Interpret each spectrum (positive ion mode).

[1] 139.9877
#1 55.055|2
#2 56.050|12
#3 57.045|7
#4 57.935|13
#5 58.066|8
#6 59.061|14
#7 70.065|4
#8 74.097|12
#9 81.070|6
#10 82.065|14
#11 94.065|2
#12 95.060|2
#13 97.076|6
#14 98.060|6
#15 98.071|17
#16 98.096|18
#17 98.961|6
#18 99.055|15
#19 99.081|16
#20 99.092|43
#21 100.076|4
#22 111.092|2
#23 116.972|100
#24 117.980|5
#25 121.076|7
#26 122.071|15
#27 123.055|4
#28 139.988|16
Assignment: Likely nickel adduct ion: NiC4H6N2+. Retention 439 s.

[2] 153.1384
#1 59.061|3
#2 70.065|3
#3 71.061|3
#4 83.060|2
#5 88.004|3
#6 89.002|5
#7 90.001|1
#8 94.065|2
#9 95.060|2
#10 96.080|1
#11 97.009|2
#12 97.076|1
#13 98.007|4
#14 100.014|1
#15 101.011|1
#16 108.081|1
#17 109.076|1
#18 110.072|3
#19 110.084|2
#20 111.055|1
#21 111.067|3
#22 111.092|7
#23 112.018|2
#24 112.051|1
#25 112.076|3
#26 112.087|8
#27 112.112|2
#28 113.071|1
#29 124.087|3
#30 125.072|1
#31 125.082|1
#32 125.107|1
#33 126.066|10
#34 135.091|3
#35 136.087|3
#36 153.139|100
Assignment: Ion formula probably C9H17N2+. Retention 438 s.

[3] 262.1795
#1 57.070|8 [C4H9+]
#2 58.066|24 [C3H8N+]
#3 59.061|16
#4 80.948|2
#5 130.158|1 [C8H20N+]
#6 189.091|5 [C12H13O2+ (C4H11N lost)]
#7 205.122|2 [C13H17O2+ (C3H7N lost)]
#8 262.180|100 [C16H24NO2+ precursor]
Assignment: Ion formula probably C16H24NO2+. This scan alone may not settle the call. Retention 447 s.
Candidates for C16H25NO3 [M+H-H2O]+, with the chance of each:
Axomadol, COc1cccc(C2(O)CC(O)CCC2CN(C)C)c1 (26%)
something else (74%)

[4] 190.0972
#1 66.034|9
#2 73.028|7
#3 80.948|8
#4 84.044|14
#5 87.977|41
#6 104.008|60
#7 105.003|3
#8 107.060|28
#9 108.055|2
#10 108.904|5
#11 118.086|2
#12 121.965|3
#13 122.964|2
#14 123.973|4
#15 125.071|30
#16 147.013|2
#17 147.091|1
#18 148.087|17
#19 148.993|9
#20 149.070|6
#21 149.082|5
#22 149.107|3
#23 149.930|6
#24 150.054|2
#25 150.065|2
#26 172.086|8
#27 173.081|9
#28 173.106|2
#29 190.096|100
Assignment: Ion formula probably C10H12N3O+. Retention 439 s.

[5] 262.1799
#1 57.070|3 [C4H9+]
#2 58.066|27 [C3H8N+]
#3 59.061|11
#4 80.948|3
#5 164.107|2 [C10H14NO+ (C6H10O lost)]
#6 189.091|7 [C12H13O2+ (C4H11N lost)]
#7 245.153|4 [C16H21O2+ (NH3 lost)]
#8 258.074|2
#9 262.180|100 [C16H24NO2+ precursor]
Assignment: Ion formula probably C16H24NO2+. This scan alone may not settle the call. Retention 436 s.
Candidates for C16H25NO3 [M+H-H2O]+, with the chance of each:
Axomadol, COc1cccc(C2(O)CC(O)CCC2CN(C)C)c1 (30%)
something else (70%)

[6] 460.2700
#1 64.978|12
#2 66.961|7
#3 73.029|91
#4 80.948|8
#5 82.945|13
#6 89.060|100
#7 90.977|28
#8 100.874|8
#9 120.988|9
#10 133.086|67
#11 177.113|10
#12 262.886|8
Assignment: Small ions: 133.086 C6H13O3+, 89.060 C4H9O2+, 73.029 C3H5O2+. Tentative formulas, best first: C26H38NO6+ (54% of fragment height). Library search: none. Retention 436 s.

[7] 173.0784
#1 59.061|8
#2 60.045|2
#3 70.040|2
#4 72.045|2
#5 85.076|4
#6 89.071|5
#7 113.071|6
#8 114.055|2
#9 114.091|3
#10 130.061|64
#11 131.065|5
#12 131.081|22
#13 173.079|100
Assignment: Small ions: 131.081 C5H11N2O2+, 113.071 C5H9N2O+. No confident formula. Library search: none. Retention 443 s.

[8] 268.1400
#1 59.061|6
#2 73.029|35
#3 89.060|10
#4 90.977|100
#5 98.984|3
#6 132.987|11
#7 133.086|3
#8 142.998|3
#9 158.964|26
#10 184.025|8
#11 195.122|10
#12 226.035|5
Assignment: Small ions: 89.060 C4H9O2+, 73.029 C3H5O2+, 59.061 C2H7N2+. No confident formula. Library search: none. Retention 445 s.

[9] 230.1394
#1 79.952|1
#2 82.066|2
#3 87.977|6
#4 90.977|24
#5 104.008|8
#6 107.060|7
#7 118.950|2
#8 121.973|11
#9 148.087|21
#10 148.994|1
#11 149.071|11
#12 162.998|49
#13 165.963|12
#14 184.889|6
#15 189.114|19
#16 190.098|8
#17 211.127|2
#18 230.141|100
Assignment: Ion formula probably C12H16N5+. This scan alone may not settle the call. Retention 438 s.

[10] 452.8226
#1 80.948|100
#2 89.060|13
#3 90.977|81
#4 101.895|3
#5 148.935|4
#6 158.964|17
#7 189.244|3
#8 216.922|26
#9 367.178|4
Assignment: Likely inorganic or metal-containing ion. Retention 448 s.

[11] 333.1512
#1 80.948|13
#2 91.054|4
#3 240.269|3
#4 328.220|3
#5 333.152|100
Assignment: Ion formula C13H26NaO8+; adduct and structure open. Another ion of the same compound would help confirm this. Retention 437 s.

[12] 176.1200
#1 66.883|1
#2 71.047|1
#3 87.044|10
#4 89.993|1
#5 94.065|5 [C6H8N+ (C4H6N2 lost)]
#6 107.060|1 [C6H7N2+ (C4H7N lost)]
#7 107.967|5
#8 118.086|2
#9 134.071|2 [C7H8N3+ (C3H6 lost)]
#10 135.055|2
#11 135.092|10 [C8H11N2+ (C2H3N lost)]
#12 136.087|3 [C7H10N3+ (C3H4 lost)]
#13 136.100|8 [C8H12N2+•]
#14 148.086|2 [C8H10N3+ (C2H4 lost)]
#15 149.108|1 [C9H13N2+ (HCN lost)]
#16 158.071|2
#17 159.091|3 [C10H11N2+ (NH3 lost)]
#18 176.118|100 [C10H14N3+ precursor]
Assignment: Ion formula probably C10H14N3+. Retention 438 s.

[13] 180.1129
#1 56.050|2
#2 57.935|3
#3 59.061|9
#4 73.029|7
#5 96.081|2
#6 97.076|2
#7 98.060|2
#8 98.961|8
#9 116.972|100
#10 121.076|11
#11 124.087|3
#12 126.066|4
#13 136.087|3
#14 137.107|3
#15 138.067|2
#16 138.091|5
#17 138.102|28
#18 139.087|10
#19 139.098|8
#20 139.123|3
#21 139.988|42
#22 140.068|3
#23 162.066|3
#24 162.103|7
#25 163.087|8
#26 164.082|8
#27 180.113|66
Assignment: C9H14N3O+; most likely C9H13N3O as [M+H]+. No structure assigned. Retention 442 s.

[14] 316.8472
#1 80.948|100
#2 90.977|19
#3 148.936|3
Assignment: Likely inorganic or metal-containing ion. Retention 443 s.

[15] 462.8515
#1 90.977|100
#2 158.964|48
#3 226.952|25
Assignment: Likely salt cluster ion: C4H8O10Cl2Na6K+. Retention 447 s.

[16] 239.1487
#1 62.982|3
#2 73.029|50 [C3H5O2+]
#3 80.948|2
#4 87.044|10 [C4H7O2+]
#5 89.060|100 [C4H9O2+]
#6 90.977|3
#7 106.917|2
#8 107.070|2
#9 133.086|40 [C6H13O3+]
#10 169.914|2
#11 180.038|4
#12 195.123|26 [C8H19O5+ (C2H4O lost)]
#13 223.118|3
#14 239.152|3
Assignment: [M+H]+ of C10H22O6, probably pentaethylene glycol, OCCOCCOCCOCCOCCO. Likely class: Organooxygen compounds. Retention 444 s.
Candidates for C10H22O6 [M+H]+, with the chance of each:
pentaethylene glycol, OCCOCCOCCOCCOCCO (88%)
something else (12%)

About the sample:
Source given for the study: environmental samples
Acquired on: Q Exactive
Preparation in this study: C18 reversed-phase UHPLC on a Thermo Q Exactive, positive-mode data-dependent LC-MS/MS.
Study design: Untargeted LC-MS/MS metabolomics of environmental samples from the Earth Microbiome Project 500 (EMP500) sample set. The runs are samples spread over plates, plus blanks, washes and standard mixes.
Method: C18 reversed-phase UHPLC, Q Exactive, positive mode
Title: EMP 500 Metabolomics
MassIVE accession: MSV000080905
